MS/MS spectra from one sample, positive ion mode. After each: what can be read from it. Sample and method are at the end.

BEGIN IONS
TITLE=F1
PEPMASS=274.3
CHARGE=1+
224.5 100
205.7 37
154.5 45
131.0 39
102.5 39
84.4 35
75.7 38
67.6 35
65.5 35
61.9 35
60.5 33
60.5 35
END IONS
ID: Ion formula C16H36NO2+; adduct and structure open. This scan alone may not settle the call. Retention 26.4 min. Energy setting: 30.

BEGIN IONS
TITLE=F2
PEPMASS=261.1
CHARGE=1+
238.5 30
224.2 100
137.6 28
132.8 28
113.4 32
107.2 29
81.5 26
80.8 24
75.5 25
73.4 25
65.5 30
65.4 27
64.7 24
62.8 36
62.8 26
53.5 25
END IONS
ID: Ion formula C13H18NaO4+; adduct and structure open. Another ion of the same compound would help confirm this. Retention 26.4 min. Energy setting: 30.

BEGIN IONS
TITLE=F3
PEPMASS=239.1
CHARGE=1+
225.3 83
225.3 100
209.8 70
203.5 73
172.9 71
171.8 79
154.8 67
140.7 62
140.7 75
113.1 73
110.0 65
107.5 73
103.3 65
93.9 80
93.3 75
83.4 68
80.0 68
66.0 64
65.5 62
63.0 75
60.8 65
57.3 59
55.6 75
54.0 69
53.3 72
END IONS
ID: Ion formula C10H23O6+; adduct and structure open. This scan alone may not settle the call. The spectrum may be mixed. Retention 26.5 min. Energy setting: 30.

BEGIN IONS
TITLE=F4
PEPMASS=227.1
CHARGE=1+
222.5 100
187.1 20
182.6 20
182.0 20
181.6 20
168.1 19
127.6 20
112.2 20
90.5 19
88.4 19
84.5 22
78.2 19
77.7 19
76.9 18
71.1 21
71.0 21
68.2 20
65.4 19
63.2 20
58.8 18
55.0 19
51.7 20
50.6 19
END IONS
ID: Tentative composition C12H12NaO3+. Another ion of the same compound would help confirm this. The spectrum may be mixed. Retention 26.9 min. Energy setting: 30.

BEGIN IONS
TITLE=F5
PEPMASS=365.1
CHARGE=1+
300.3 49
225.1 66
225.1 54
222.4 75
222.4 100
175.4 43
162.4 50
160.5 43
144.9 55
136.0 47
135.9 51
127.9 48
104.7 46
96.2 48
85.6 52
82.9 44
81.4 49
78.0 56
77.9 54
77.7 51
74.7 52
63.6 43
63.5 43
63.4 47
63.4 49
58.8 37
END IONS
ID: Tentative composition C20H22NaO5+. Another ion of the same compound would help confirm this. Retention 26.9 min. Energy setting: 30.

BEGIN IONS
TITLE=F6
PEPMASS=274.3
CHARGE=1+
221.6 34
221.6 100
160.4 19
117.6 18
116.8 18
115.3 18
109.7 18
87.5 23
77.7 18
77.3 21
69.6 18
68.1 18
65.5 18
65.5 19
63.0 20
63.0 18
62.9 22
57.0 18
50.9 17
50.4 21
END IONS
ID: Ion formula C16H36NO2+; adduct and structure open. This scan alone may not settle the call. Retention 27.1 min. Energy setting: 30.

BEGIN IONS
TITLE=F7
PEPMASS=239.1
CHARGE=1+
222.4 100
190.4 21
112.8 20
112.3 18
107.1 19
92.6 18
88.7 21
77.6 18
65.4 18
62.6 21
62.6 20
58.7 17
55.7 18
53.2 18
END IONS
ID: Ion formula C10H23O6+; adduct and structure open. This scan alone may not settle the call. The spectrum may be mixed. Retention 27.1 min. Energy setting: 30.

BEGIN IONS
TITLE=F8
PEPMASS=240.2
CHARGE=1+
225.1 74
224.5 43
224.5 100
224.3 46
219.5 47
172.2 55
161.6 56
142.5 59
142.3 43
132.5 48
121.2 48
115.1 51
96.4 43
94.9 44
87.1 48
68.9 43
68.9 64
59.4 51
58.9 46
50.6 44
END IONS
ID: Tentative composition C10H26NO5+. The call may need more than this one scan. The spectrum may be mixed. Retention 27.1 min. Energy setting: 30.

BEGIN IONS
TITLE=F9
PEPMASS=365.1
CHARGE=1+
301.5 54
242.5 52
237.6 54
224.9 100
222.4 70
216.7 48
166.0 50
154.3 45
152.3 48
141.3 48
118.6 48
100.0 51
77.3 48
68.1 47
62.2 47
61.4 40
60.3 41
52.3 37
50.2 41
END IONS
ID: Tentative composition C20H22NaO5+. Another ion of the same compound would help confirm this. Retention 27.1 min. Energy setting: 30.

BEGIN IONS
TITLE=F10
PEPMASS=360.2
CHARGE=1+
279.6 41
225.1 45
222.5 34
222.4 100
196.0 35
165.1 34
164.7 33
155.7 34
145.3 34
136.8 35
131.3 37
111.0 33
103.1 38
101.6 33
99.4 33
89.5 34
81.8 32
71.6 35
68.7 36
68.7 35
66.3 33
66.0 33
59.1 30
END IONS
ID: Tentative composition C20H26NO5+. This scan alone may not settle the call. Retention 27.1 min. Energy setting: 30.

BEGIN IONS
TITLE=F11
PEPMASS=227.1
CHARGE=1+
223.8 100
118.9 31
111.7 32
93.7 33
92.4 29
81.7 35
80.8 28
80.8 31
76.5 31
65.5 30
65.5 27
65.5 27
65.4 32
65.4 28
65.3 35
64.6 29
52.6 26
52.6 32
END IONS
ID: Tentative composition C12H12NaO3+. Another ion of the same compound would help confirm this. The spectrum may be mixed. Retention 27.2 min. Energy setting: 30.

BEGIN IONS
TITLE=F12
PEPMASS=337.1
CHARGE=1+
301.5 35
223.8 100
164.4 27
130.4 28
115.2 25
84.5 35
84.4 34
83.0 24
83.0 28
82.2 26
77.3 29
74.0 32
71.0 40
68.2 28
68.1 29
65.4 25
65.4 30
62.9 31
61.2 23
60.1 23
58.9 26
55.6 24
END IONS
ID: Ion formula C18H18NaO5+; adduct and structure open. Another ion of the same compound would help confirm this. Retention 27.3 min. Energy setting: 30.

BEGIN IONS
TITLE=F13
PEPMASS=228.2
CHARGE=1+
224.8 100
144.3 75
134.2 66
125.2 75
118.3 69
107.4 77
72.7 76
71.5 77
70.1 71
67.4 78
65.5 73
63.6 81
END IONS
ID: Ion formula C13H26NO2+; adduct and structure open. This scan alone may not settle the call. The spectrum may be mixed. Retention 27.3 min. Energy setting: 30.

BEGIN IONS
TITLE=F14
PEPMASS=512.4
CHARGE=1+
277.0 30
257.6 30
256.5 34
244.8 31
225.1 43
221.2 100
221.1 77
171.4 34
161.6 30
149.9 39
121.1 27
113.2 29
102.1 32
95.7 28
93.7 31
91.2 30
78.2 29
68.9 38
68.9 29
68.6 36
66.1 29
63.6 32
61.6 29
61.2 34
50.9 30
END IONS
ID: Tentative composition C26H58NO8+. This scan alone may not settle the call. Retention 27.6 min. Energy setting: 30.

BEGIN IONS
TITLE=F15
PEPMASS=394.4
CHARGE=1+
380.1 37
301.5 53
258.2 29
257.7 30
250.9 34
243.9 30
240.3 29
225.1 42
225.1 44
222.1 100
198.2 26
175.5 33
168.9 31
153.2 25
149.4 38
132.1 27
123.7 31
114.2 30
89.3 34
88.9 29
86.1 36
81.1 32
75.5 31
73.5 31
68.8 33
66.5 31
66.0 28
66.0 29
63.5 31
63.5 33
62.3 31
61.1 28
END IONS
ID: Ion formula C21H48NO5+; adduct and structure open. This scan alone may not settle the call. Retention 27.6 min. Energy setting: 30.

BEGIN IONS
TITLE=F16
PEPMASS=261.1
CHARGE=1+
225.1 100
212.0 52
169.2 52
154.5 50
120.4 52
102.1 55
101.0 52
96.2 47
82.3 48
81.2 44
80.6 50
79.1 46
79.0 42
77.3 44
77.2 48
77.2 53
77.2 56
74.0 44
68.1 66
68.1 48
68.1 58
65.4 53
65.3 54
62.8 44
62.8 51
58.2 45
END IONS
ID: Tentative composition C13H18NaO4+. Another ion of the same compound would help confirm this. Retention 27.8 min. Energy setting: 30.

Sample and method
Instrument: Thermo Q Exactive HF-X Orbitrap
Study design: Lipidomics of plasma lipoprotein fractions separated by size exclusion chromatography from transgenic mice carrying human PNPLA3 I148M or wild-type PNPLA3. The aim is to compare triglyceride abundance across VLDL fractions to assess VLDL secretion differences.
Run type: pooled QC
Method: reversed phase C30, polarity switching
Sample metadata: chromatography: Reversed phase; Thermo Accucore C30 (150 x 2.1 mm, 2.6 µm); sample source: Plasma VLDL Fraction; material: Blood (plasma)
Data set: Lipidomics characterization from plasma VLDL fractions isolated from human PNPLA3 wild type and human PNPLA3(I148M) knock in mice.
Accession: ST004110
